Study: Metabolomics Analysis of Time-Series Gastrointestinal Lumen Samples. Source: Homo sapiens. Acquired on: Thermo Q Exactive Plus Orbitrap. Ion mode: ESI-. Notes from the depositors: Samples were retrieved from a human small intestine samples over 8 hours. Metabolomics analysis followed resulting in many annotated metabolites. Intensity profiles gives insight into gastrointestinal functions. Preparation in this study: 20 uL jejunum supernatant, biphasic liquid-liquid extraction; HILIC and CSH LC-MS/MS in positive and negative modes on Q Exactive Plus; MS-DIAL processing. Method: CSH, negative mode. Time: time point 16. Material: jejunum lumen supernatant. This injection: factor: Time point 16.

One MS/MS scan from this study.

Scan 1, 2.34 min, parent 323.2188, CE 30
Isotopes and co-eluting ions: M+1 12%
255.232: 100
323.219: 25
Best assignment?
C17H32NaO4-; most likely C17H34O4 as [M+Na-2H]-. No structure assigned. Another ion of the same compound would help confirm this.
Annotated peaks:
  323.219 C17H32NaO4- (precursor)
  255.232 C16H31O2-
